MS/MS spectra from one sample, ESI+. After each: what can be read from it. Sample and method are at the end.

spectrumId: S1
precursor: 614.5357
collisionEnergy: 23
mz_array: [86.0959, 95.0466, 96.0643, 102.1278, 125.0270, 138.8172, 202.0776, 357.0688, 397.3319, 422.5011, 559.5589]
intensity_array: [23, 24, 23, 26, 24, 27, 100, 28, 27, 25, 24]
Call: Ion formula C36H72NO6+; adduct and structure open. This scan alone may not settle the call. RT = 6.3 min

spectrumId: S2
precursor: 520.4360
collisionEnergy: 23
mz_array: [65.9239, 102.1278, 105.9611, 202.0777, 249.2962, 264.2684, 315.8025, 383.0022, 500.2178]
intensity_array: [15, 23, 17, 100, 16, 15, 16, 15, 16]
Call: Ion formula C32H58NO4+; adduct and structure open. This scan alone may not settle the call. RT = 6.3 min

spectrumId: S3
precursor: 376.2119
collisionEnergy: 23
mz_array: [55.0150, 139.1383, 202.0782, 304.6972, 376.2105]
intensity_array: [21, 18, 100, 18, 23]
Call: Tentative composition C21H30NO5+. This ion alone may not settle the call. Estimated probability 0.73. RT = 6.3 min.
Annotated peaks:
  202.0782: C16H10+•
  376.2105: C21H30NO5+ precursor

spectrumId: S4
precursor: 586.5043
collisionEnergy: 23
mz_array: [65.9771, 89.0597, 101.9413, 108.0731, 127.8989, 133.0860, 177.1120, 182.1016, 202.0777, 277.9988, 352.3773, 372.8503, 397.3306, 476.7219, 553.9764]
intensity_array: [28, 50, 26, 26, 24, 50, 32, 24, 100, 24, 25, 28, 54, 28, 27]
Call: Tentative composition C34H68NO6+. RT = 6.3 min

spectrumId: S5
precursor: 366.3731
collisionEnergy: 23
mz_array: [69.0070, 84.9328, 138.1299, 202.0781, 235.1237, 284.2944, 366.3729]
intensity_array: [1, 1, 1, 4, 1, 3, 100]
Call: Tentative composition C24H48NO+. This scan alone may not settle the call. RT = 6.3 min

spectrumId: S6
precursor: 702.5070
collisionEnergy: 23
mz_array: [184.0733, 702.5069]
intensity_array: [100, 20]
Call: C38H73NO8P+; most likely C38H72NO8P as [M+H]+. No structure assigned. Estimated probability 0.81. RT = 6.3 min.
Annotated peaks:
  184.0733: C5H15NO4P+
  702.5069: C38H73NO8P+ precursor

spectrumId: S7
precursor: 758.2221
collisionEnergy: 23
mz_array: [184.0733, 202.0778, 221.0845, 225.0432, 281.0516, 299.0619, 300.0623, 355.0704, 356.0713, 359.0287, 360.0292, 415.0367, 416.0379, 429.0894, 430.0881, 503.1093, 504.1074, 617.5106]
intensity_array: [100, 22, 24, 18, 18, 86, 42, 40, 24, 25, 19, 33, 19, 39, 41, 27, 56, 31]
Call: No confident match or formula. RT = 6.3 min

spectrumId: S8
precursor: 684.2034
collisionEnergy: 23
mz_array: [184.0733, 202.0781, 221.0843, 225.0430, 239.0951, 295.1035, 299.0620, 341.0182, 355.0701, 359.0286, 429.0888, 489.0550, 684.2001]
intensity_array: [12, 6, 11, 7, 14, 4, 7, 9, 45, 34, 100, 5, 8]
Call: Likely siloxane background ion. Estimated probability 0.95. RT = 6.3 min

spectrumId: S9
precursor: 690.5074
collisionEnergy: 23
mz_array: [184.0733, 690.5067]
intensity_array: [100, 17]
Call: C37H73NO8P+; most likely C37H72NO8P as [M+H]+. No structure assigned. Class: Glycerophospholipids. Estimated probability 0.83. RT = 6.3 min.
Annotated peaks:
  184.0733: C5H15NO4P+
  690.5067: C37H73NO8P+ precursor

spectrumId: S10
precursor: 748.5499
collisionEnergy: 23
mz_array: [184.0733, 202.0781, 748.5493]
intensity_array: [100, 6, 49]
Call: Tentatively the lipid PS O-34:1 (C40H78NO9P, [M+H]+). Estimated probability 0.59. RT = 6.3 min.
Annotated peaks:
  184.0733: C5H15NO4P+
  748.5493: C40H79NO9P+ precursor

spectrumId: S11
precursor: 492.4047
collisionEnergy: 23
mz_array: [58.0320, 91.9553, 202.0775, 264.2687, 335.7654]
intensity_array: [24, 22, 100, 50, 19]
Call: Tentative composition C30H54NO4+. This scan alone may not settle the call. RT = 6.4 min

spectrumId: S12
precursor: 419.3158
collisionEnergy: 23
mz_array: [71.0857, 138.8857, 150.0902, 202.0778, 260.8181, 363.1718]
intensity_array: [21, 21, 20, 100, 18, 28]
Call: Tentative composition C26H43O4+. This scan alone may not settle the call. RT = 6.4 min

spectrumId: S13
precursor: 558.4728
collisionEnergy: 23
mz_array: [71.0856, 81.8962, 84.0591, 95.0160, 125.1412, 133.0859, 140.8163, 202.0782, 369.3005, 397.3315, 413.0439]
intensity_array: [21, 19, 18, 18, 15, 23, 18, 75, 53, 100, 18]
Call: C32H64NO6+; most likely C32H60O6 as [M+NH4]+. No structure assigned. Estimated probability 0.94. RT = 6.4 min.
Chance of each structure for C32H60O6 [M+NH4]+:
  2,2-bis(octanoyloxymethyl)butyl decanoate, CCCCCCCCCC(=O)OCC(CC)(COC(=O)CCCCCCC)COC(=O)CCCCCCC: 0.08
  none of these: 0.92
Annotated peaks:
  71.0856: C5H11+
  369.3005: C22H41O4+
  397.3315: C24H45O4+

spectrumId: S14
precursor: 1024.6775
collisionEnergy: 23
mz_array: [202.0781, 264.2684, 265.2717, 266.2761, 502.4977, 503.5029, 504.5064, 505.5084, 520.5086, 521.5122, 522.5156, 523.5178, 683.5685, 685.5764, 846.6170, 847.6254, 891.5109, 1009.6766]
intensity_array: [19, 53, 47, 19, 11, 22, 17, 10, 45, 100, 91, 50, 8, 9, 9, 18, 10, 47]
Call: Ion formula C52H98NO18+; adduct and structure open. Much of the strong signal is not assigned to this ion. RT = 6.4 min

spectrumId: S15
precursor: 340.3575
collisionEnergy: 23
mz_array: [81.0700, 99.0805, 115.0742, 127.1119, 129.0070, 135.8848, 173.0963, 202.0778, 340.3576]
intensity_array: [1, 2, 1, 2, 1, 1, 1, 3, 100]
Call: Tentative composition C22H46NO+. This scan alone may not settle the call. Estimated probability 0.83. RT = 6.4 min.
Annotated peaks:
  81.0700: C6H9+
  99.0805: C6H11O+
  127.1119: C8H15O+
  340.3576: C22H46NO+ precursor

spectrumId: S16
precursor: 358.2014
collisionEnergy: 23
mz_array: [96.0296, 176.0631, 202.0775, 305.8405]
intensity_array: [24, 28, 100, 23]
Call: Tentative composition C21H28NO4+. This scan alone may not settle the call. RT = 6.4 min

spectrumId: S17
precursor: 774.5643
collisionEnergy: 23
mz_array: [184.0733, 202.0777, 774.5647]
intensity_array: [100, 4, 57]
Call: Likely the lipid PC 34:2;O (C42H80NO9P, [M+H]+). Estimated probability 0.82. RT = 6.4 min.
Annotated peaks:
  184.0733: C5H15NO4P+
  774.5647: C42H81NO9P+ precursor

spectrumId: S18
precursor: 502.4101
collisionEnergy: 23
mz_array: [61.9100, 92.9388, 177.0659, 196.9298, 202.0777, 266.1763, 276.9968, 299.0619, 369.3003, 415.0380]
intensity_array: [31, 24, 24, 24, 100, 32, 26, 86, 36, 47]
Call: Likely siloxane background ion. This scan alone may not settle the call. Estimated probability 0.93. RT = 6.4 min

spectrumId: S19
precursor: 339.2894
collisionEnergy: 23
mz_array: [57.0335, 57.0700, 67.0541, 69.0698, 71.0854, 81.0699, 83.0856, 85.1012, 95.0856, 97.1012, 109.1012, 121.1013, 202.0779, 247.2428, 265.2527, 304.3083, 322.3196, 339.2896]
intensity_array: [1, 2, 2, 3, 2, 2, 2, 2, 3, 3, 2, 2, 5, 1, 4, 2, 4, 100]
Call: Ion formula C21H39O3+; adduct and structure open. Estimated probability 0.97. RT = 6.5 min.
Annotated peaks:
  57.0335: C3H5O+
  57.0700: C4H9+
  67.0541: C5H7+
  69.0698: C5H9+
  71.0854: C5H11+
  81.0699: C6H9+
  83.0856: C6H11+
  85.1012: C6H13+
  95.0856: C7H11+
  97.1012: C7H13+
  109.1012: C8H13+
  121.1013: C9H13+
  247.2428: C18H31+
  265.2527: C18H33O+
  339.2896: C21H39O3+ precursor

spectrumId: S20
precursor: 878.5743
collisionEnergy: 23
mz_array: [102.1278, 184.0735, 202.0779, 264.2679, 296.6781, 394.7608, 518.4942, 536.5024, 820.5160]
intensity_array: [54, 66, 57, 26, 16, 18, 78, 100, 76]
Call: Tentative composition C45H85NO13P+. This scan alone may not settle the call. Estimated probability 0.79. RT = 6.5 min.
Annotated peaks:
  184.0735: C5H15NO4P+
  264.2679: C18H34N+
  518.4942: C34H64NO2+
  536.5024: C34H66NO3+

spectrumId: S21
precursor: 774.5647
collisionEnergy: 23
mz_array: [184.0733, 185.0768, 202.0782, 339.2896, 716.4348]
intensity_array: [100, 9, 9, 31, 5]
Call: Likely the lipid PC 34:2;O (C42H80NO9P, [M+H]+). Estimated probability 0.82. RT = 6.5 min.
Annotated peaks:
  184.0733: C5H15NO4P+
  339.2896: C21H39O3+

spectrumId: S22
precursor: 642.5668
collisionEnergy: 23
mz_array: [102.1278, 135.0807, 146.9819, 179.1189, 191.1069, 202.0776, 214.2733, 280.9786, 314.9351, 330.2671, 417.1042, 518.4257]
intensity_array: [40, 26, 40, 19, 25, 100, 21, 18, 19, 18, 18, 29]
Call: Tentative composition C38H76NO6+. This scan alone may not settle the call. RT = 6.5 min

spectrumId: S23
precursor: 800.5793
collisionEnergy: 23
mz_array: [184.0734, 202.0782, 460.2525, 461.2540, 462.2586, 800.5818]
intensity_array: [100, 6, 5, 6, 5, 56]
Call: Tentatively the lipid PC 36:3;O (C44H82NO9P, [M+H]+). Estimated probability 0.70. RT = 6.5 min.
Annotated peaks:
  184.0734: C5H15NO4P+
  800.5818: C44H83NO9P+ precursor

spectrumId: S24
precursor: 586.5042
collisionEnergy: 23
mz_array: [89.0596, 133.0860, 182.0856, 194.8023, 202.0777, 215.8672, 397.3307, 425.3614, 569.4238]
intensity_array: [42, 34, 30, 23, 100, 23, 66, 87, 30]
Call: Ion formula C34H68NO6+; adduct and structure open. Estimated probability 1.00. RT = 6.5 min.
Annotated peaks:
  397.3307: C24H45O4+
  425.3614: C26H49O4+

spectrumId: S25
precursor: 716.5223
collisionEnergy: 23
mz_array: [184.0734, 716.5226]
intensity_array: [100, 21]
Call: C39H75NO8P+; most likely C39H74NO8P as [M+H]+. No structure assigned. Estimated probability 0.84. RT = 6.5 min.
Annotated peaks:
  184.0734: C5H15NO4P+
  716.5226: C39H75NO8P+ precursor

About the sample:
Organism: Homo sapiens
Acquired on: Thermo Orbitrap Exploris 240
Strain: HFF-hTERT fibroblasts
Material: cultured fibroblast cells
Time: 24 hours post infection
Treatment: HCMV infection (TB40/E-GFP)
Sample metadata: sample source: Primary human fibroblast cells (HFF); chromatography: Reversed phase; Phenomenex Kinetex C18 (100 x 2.1mm,2.6um)
Data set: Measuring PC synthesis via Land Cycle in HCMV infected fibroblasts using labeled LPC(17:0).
